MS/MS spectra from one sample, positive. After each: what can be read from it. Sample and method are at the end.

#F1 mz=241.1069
163.0756 100 C10H11O2+
223.1331 93
99.0446 76 C5H7O2+
177.0914 59 C11H13O2+
161.0964 58 C11H13O+
205.1227 54
177.1276 49
181.0861 48 C10H13O3+
135.0807 33 C9H11O+
195.1381 29
159.1171 27
107.0860 25 C8H11+
121.1015 25 C9H13+
149.0964 24 C10H13O+
223.0206 23
123.0808 22 C8H11O+
223.0980 21 C12H15O4+
163.1118 20 C11H15O+
Annotation: Ion C12H17O5+, likely [M+H]+ of C12H16O5; structure open. Confidence 0.74. RT 10.1 min.

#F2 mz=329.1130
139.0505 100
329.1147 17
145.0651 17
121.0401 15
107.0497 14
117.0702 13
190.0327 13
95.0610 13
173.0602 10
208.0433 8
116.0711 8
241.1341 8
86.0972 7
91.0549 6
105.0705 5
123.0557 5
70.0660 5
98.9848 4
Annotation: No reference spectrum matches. Candidate ion formulas, none certain: C17H17N2O5+ (87% of fragment height). Fragments with one fitting formula: 139.0505 C6H7N2O2+, 117.0702 C9H9+, 116.0711 C5H10NO2+, 107.0497 C7H7O+, 105.0705 C8H9+, 95.0610 C5H7N2+, 91.0549 C7H7+, 86.0972 C5H12N+. RT 10.1 min.

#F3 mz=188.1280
170.1177 100 C9H16NO2+
125.0964 37 C8H13O+
107.0860 31 C8H11+
135.0807 27 C9H11O+
97.1017 25 C7H13+
153.0912 22 C9H13O2+
142.1229 21 C8H16NO+
152.1072 21 C9H14NO+
124.1124 12 C8H14N+
83.0862 10 C6H11+
79.0549 5 C6H7+
67.0551 5 C5H7+
93.0705 4 C7H9+
55.0551 4
109.1016 4
Annotation: Tentatively 9-amino-9-oxononanoic acid, NC(=O)CCCCCCCC(=O)O (C9H17NO3, [M+H]+). Class: Fatty Acyls. Confidence 0.53. RT 10.1 min.
Chance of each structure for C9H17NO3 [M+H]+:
9-amino-9-oxononanoic acid, NC(=O)CCCCCCCC(=O)O 53%
8-amino-7-oxononanoic acid, CC(N)C(=O)CCCCCC(=O)O 7%
8-amino-2-methyl-8-oxooctanoic acid, CC(CCCCCC(N)=O)C(=O)O 5%
not listed 35%

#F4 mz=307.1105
88.0399 100 C3H6NO2+
213.1024 57 C13H13N2O+
156.0809 45 C11H10N+
162.0584 27 C6H12NO2S+
289.1009 16 C15H17N2O2S+
133.0320 11 C5H9O2S+
204.0845 11 C12H14NS+
243.0953 8 C14H15N2S+
130.0654 8 C9H8N+
261.1060 5 C14H17N2OS+
195.0921 4 C13H11N2+
174.0791 4
307.1111 3 C15H19N2O3S+ (precursor)
Annotation: Tentative composition C15H19N2O3S+. Confidence 0.56. RT 10.2 min.

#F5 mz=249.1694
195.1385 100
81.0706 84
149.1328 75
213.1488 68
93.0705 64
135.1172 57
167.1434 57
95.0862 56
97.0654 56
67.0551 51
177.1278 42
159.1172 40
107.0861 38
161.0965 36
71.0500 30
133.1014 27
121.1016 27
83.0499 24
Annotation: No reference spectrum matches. No confident formula. Neutral losses: 2 H2O to 213.1488, 3 H2O to 195.1385. Fragments with one fitting formula: 159.1172 C12H15+, 149.1328 C11H17+, 135.1172 C10H15+, 121.1016 C9H13+, 107.0861 C8H11+, 95.0862 C7H11+, 93.0705 C7H9+, 81.0706 C6H9+, 71.0500 C4H7O+, 67.0551 C5H7+. RT 10.1 min.

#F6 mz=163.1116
89.0604 100
163.1119 98 C11H15O+ (precursor)
57.0708 62 C4H9+
136.0759 49
121.0653 30 C8H9O+
135.1171 29 C10H15+
55.0552 29 C4H7+
101.0966 27
107.0707 27
117.0702 25 C9H9+
145.1015 25 C11H13+
107.0860 25 C8H11+
93.0705 24 C7H9+
119.0859 20 C9H11+
79.0550 20 C6H7+
145.0647 18
121.1014 15 C9H13+
91.0550 15 C7H7+
Annotation: Composition C11H15O+; not identified further. Confidence 0.97. RT 10.1 min.

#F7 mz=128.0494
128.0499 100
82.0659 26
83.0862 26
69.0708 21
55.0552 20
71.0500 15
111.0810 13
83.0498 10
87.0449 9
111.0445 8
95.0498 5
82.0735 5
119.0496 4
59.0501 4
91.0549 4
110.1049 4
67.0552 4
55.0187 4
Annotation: Tentative composition C9H6N+. This ion alone may not settle the call. Much of the strong signal is not assigned to this ion. RT 10.2 min.

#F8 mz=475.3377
130.0501 100 C5H8NO3+
293.2117 93
271.2022 58 C14H27N2O3+
130.0865 55 C6H12NO2+
84.0814 47 C5H10N+
343.2232 40 C17H31N2O5+
189.1242 40 C8H17N2O3+
211.1331 31 C12H19O3+
139.1120 30 C9H15O+
147.1130 28 C6H15N2O2+
155.1069 27 C9H15O2+
128.0710 25 C6H10NO2+
173.1174 23 C9H17O3+
275.2010 19
84.0451 18 C4H6NO+
311.2234 15 C18H31O4+
86.0971 15 C5H12N+
193.1227 13 C12H17O2+
Annotation: Tentative composition C24H47N2O7+. Confidence 0.59. RT 10.1 min.

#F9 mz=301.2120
84.0814 100 C5H10N+
116.0710 56 C5H10NO2+
237.1965 48 C14H25N2O+
82.0658 38 C5H8N+
155.1068 37 C9H15O2+
142.0865 36 C7H12NO2+
70.0659 30 C4H8N+
130.0865 30 C6H12NO2+
161.0599 30 C10H9O2+
283.2020 29 C15H27N2O3+
221.0812 23
203.0707 19
74.0608 17 C3H8NO+
95.0861 16 C7H11+
219.1860 13 C14H23N2+
170.0815 12 C8H12NO3+
119.0859 11 C9H11+
142.0500 11 C6H8NO3+
Annotation: Tentative composition C15H29N2O4+. A better scan would help confirm this. Confidence 0.85. RT 10.1 min.

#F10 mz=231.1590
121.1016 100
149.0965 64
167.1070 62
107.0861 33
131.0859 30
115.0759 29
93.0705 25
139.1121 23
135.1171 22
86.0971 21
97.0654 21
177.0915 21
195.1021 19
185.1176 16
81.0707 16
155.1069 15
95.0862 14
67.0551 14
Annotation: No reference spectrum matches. No confident formula. Neutral losses: C2H6O to 185.1176. Fragments with one fitting formula: 115.0759 C6H11O2+, 97.0654 C6H9O+, 95.0862 C7H11+, 86.0971 C5H12N+, 81.0707 C6H9+, 67.0551 C5H7+. RT 10.2 min.

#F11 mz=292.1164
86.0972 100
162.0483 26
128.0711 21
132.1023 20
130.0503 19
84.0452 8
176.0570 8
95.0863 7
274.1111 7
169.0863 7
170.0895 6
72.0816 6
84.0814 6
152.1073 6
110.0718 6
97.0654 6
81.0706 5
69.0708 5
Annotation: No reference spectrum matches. Candidate ion formulas, none certain: C8H23NO8P+ (70% of fragment height). Fragments with one fitting formula: 130.0503 C5H8NO3+, 110.0718 C5H8N3+, 97.0654 C6H9O+, 95.0863 C7H11+, 86.0972 C5H12N+, 84.0814 C5H10N+, 84.0452 C4H6NO+, 72.0816 C4H10N+. RT 10.2 min.

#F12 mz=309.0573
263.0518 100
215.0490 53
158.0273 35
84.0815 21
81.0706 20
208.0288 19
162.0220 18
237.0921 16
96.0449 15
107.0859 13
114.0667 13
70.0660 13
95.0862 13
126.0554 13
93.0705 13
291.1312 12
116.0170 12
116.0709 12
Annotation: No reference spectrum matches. Candidate ion formulas, none certain: C10H17N2O5S2+ (84% of fragment height). Neutral losses: CH2O2 to 263.0518. Fragments with one fitting formula: 107.0859 C8H11+, 96.0449 C5H6NO+, 95.0862 C7H11+, 93.0705 C7H9+, 84.0815 C5H10N+, 81.0706 C6H9+, 70.0660 C4H8N+. RT 10.1 min.

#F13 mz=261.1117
199.1123 100 C14H15O+
123.0809 92 C8H11O+
217.1227 32 C14H17O2+
171.1172 31 C13H15+
95.0498 27 C6H7O+
115.0759 17 C6H11O2+
215.1071 17 C14H15O2+
189.1277 13 C13H17O+
97.0654 12 C6H9O+
156.0938 10 C12H12+•
113.0602 10 C6H9O2+
261.1136 9 C15H17O4+ (precursor)
119.0860 9 C9H11+
161.1328 8 C12H17+
161.0964 8 C11H13O+
143.0859 8 C11H11+
197.0984 7
187.1124 7 C13H15O+
Annotation: Tentative composition C15H17O4+. This spectrum alone may not be enough to confirm it. Confidence 0.57. RT 10.2 min.

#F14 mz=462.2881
150.0585 100 C5H12NO2S+
133.0320 58 C5H9O2S+
104.0533 55 C4H10NS+
107.0496 20 C7H7O+
56.0504 11 C3H6N+
125.0965 9 C8H13O+
108.0529 8
102.0555 7 C4H8NO2+
97.1017 6 C7H13+
84.0814 5 C5H10N+
61.0115 4
99.0810 4
71.0863 3
Annotation: Tentative composition C23H44NO6S+. Confidence 0.72. RT 10.1 min.

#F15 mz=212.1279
124.0760 100 C7H10NO+
138.0916 19 C8H12NO+
133.1015 17 C10H13+
134.1049 16
212.1285 16 C11H18NO3+ (precursor)
177.1643 14
198.0402 11
121.1016 9 C9H13+
194.1165 8
135.1172 8 C10H15+
166.1226 7 C10H16NO+
107.0860 6 C8H11+
126.0917 5 C7H12NO+
152.0345 5
95.0862 5 C7H11+
147.1173 4
81.0706 4 C6H9+
148.1211 4
Annotation: Tentative composition C11H18NO3+. Confidence 0.80. RT 10.2 min.

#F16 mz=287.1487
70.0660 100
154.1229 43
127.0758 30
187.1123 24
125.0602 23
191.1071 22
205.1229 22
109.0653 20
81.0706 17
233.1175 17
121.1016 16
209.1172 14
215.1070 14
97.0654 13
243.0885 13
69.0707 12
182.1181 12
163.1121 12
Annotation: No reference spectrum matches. No confident formula. Neutral losses: 3 H2O to 233.1175. Fragments with one fitting formula: 121.1016 C9H13+, 109.0653 C7H9O+, 97.0654 C6H9O+, 81.0706 C6H9+, 70.0660 C4H8N+, 69.0707 C5H9+. RT 10.1 min.

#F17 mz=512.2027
151.0392 100 C8H7O3+
327.1341 89 C18H19N2O4+
152.0425 34
287.1394 30 C16H19N2O3+
353.1134 25 C19H17N2O5+
148.0759 17 C9H10NO+
140.0708 13 C7H10NO2+
299.1394 13 C17H19N2O3+
261.1238 8 C14H17N2O3+
309.1239 6 C18H17N2O3+
229.1549 5 C11H21N2O3+
184.0736 5
468.2137 4
313.1189 3
325.1189 3
86.0971 3
Annotation: Tentative composition C26H30N3O8+. A better scan would help confirm this. Confidence 0.74. RT 10.2 min.

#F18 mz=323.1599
164.0708 100 C9H10NO2+
182.0816 59 C9H12NO3+
124.0761 19 C7H10NO+
134.0816 10 C5H12NO3+
120.0813 6 C8H10N+
136.0760 6 C8H10NO+
162.0917 4 C10H12NO+
Annotation: Tentative composition C16H23N2O5+. Confidence 0.51. RT 10.1 min.

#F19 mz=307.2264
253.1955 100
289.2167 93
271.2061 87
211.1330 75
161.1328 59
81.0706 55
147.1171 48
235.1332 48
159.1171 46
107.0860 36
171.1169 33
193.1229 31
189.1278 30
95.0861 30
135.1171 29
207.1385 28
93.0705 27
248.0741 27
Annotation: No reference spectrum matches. No confident formula. Neutral losses: H2O to 289.2167, 2 H2O to 271.2061, 3 H2O to 253.1955. Fragments with one fitting formula: 161.1328 C12H17+, 159.1171 C12H15+, 147.1171 C11H15+, 135.1171 C10H15+, 107.0860 C8H11+, 95.0861 C7H11+, 93.0705 C7H9+, 81.0706 C6H9+. RT 10.1 min.

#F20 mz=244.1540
209.1177 100 C12H17O3+
131.0859 87 C10H11+
191.1071 85 C12H15O2+
149.0964 56 C10H13O+
85.0655 54 C5H9O+
163.1120 32 C11H15O+
145.1015 29 C11H13+
121.1016 27 C9H13+
167.1070 23 C10H15O2+
121.0652 19 C8H9O+
71.0500 13 C4H7O+
107.0861 12 C8H11+
165.0914 11 C10H13O2+
107.0497 11 C7H7O+
86.0971 10
227.1281 9 C12H19O4+
173.0966 9 C12H13O+
93.0705 9 C7H9+
Annotation: Likely 12-hydroxyjasmonic acid, O=C(O)CC1CCC(=O)C1CC=CCCO or a close isomer (C12H18O4, [M+NH4]+). Confidence 0.71. RT 10.2 min.
Chance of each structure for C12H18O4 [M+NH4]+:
12-hydroxyjasmonic acid, O=C(O)CC1CCC(=O)C1CC=CCCO 43%
4'-hydroxyjasmonic acid, CC(O)C=CCC1C(=O)CCC1CC(=O)O 4%
not listed 53%

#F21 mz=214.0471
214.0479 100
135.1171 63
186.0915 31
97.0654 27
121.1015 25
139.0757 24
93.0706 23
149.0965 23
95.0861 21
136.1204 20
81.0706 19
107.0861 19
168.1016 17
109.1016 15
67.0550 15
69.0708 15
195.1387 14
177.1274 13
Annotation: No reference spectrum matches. No confident formula. Fragments with one fitting formula: 67.0550 C5H7+. RT 10.2 min.

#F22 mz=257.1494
98.0606 100 C5H8NO+
126.0553 71 C6H8NO2+
211.1447 26 C11H19N2O2+
70.0660 15 C4H8N+
140.0532 12
86.0971 4
143.0819 3
Annotation: Ion C12H21N2O4+, likely [M+H]+ of C12H20N2O4; structure open. Class: Carboxylic acids and derivatives. Confidence 0.90. RT 10.1 min.
Chance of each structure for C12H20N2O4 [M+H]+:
CCC(C)C(NC(=O)CN1CCCC1=O)C(=O)O 16%
CCC(C)C(NC(=O)C1CCCN1C=O)C(=O)O (in silico) 12%
not listed 72%

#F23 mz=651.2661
148.0758 100 C9H10NO+
140.0708 95 C7H10NO2+
287.1393 61 C16H19N2O3+
303.1343 52 C16H19N2O4+
448.1878 17 C25H26N3O5+
122.0604 10 C7H8NO+
285.1240 9 C16H17N2O3+
449.1953 7 C22H29N2O8+
313.1187 6 C17H17N2O4+
474.1669 6 C26H24N3O6+
406.1766 5 C23H24N3O4+
174.0552 5 C10H8NO2+
146.0602 4 C9H8NO+
243.1130 4 C14H15N2O2+
261.1242 3
475.1743 3
Annotation: Ion C33H39N4O10+, likely [M+H]+ of C33H38N4O10; structure open. Confidence 0.81. RT 10.2 min.

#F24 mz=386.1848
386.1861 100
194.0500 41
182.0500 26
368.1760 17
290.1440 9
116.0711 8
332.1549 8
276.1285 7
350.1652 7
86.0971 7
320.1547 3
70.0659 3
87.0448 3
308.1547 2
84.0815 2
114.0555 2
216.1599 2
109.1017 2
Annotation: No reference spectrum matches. Candidate ion formulas, none certain: C18H29ClN3O4+ (100% of fragment height). Neutral losses: H2O to 368.1760, 2 H2O to 350.1652, 3 H2O to 332.1549. Fragments with one fitting formula: 116.0711 C5H10NO2+, 87.0448 C4H7O2+, 86.0971 C5H12N+, 70.0659 C4H8N+. RT 10.2 min.

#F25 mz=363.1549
194.0816 100 C10H12NO3+
166.0866 36 C9H12NO2+
152.0709 24 C8H10NO2+
303.1347 14 C16H19N2O4+
275.1397 13 C15H19N2O3+
251.0473 10
135.0808 5 C9H11O+
345.1450 4 C18H21N2O5+
317.1498 4
Annotation: Tentative composition C18H23N2O6+. Confidence 0.50. RT 10.2 min.

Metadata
Species: Mus musculus
MS platform: Q-Exactive
Study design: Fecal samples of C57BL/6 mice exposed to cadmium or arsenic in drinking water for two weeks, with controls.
Sample: medium: drinking water; time: 2 weeks exposure; material: feces; strain: C57BL/6; method: nanoLC Q-Exactive positive DDA
Study: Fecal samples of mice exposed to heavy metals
